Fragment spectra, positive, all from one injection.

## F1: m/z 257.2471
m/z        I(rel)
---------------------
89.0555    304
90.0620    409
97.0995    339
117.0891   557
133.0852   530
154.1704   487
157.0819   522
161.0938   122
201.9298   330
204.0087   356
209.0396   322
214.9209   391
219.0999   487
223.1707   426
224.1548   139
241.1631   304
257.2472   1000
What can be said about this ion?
Tentative composition C16H33O2+. This scan alone may not settle the call. Much of the strong signal is not assigned to this ion. Elutes at 0.9 min.

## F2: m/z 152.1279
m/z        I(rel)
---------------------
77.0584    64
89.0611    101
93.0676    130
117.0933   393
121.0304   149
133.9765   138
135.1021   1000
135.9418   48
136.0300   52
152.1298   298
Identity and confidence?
C6H18NO3+; most likely C6H14O3 as [M+NH4]+. No structure assigned. This scan alone may not settle the call. Elutes at 1.0 min.
Ranked candidates for C6H14O3 [M+NH4]+: 1,1'-oxydi-2-propanol, CC(O)COCC(C)O 12%; 2-(2-Ethoxyethoxy)ethanol, CCOCCOCCO 9%; none of these 79%
Peak assignments: 77.0584: C3H9O2+ loss of C3H9NO; 135.1021: C6H15O3+ loss of NH3; 152.1298: C6H18NO3+ (precursor)

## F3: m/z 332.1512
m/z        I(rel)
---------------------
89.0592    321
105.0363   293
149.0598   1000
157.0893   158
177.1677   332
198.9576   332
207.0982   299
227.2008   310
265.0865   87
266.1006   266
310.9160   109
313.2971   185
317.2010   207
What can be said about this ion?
Ion formula C18H22NO5+; adduct and structure open. This scan alone may not settle the call. Elutes at 1.1 min.

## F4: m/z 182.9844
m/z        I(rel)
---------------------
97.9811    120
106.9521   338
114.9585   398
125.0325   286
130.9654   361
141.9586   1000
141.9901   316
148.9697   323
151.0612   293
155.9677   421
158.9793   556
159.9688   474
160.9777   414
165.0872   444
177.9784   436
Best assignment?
Likely inorganic or metal-containing ion. This scan alone may not settle the call. Elutes at 1.2 min.

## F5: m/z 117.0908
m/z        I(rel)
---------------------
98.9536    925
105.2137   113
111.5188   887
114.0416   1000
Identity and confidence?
Tentative composition C6H13O2+. This scan alone may not settle the call. Much of the strong signal is not assigned to this ion. Elutes at 1.2 min.

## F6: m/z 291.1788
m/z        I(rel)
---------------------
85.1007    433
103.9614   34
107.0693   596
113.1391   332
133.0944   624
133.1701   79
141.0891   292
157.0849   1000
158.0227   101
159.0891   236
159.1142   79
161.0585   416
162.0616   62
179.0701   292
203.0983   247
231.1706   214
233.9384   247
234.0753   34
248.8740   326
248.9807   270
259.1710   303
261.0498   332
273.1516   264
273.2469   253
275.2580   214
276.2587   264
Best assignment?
By mass alone: 107.0693 C4H11O3+, 85.1007 C6H13+. Formula: undetermined. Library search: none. Elutes at 1.2 min.

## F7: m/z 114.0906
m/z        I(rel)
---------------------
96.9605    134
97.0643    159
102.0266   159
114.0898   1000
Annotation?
Ion formula C6H12NO+; adduct and structure open. This scan alone may not settle the call. Elutes at 1.3 min.

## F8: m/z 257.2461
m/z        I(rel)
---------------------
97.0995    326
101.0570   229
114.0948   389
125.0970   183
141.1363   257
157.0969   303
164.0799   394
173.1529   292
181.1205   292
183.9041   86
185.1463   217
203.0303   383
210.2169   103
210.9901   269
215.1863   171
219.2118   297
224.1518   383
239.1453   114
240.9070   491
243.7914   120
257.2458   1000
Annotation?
Tentative composition C16H33O2+. This scan alone may not settle the call. Much of the strong signal is not assigned to this ion. Elutes at 1.3 min.

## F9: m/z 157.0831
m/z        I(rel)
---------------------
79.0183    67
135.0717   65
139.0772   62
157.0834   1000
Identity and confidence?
Ion formula C6H14NaO3+; adduct and structure open. Another ion of the same compound would help confirm this. Elutes at 1.4 min.

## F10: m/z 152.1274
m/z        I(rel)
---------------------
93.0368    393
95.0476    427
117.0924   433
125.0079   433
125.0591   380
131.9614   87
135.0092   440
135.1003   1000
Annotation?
Ion formula C6H18NO3+; adduct and structure open. This scan alone may not settle the call. Much of the strong signal is not assigned to this ion. Elutes at 1.5 min.

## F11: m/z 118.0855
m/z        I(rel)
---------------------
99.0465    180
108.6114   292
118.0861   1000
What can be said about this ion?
Tentative composition C5H12NO2+. This scan alone may not settle the call. Elutes at 1.5 min.

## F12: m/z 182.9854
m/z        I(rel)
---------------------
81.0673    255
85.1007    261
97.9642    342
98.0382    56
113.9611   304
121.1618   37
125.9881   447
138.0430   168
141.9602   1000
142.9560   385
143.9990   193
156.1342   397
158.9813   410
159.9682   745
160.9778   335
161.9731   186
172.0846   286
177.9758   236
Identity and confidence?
Likely inorganic or metal-containing ion. This scan alone may not settle the call. Elutes at 1.7 min.

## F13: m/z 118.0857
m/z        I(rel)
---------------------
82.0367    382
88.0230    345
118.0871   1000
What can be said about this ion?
Tentative composition C5H12NO2+. This scan alone may not settle the call. Elutes at 1.8 min.

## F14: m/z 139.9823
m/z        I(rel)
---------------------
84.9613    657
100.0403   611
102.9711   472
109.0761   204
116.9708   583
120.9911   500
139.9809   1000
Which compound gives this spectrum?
Likely inorganic or metal-containing ion. This scan alone may not settle the call. Elutes at 1.9 min.

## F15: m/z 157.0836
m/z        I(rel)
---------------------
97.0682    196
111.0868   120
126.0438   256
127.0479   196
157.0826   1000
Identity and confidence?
Tentative composition C6H14NaO3+. Another ion of the same compound would help confirm this. Elutes at 1.9 min.

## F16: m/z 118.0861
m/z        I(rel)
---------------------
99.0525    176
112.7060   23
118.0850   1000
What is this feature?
Ion formula C5H12NO2+; adduct and structure open. This scan alone may not settle the call. Elutes at 2.0 min.

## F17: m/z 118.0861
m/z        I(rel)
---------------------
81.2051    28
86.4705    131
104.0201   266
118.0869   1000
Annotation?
Ion formula C5H12NO2+; adduct and structure open. This scan alone may not settle the call. Elutes at 2.0 min.

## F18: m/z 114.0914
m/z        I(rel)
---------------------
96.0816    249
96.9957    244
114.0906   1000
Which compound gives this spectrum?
Tentative composition C6H12NO+. This scan alone may not settle the call. Elutes at 2.2 min.
Peak assignments: 96.0816: C6H10N+ loss of H2O; 114.0906: C6H12NO+ (precursor)

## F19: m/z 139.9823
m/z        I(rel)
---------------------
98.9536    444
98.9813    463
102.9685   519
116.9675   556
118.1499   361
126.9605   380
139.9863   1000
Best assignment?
Likely inorganic or metal-containing ion. Elutes at 2.4 min.

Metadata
Study organism: Homo sapiens
Instrument: maXis
Preparation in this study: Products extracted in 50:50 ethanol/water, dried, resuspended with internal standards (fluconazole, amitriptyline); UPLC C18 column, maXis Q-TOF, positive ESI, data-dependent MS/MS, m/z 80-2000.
Study design: Personal beauty products brought in by volunteers were analysed by LC-MS/MS to catalogue ingredients that later appear on skin. The products were sampled before the study (T0) and when volunteers returned to their normal routine (weeks 7-9). Each run is one product from one volunteer.
Method: UPLC-Q-TOF maXis positive mode
Material: personal beauty product
Data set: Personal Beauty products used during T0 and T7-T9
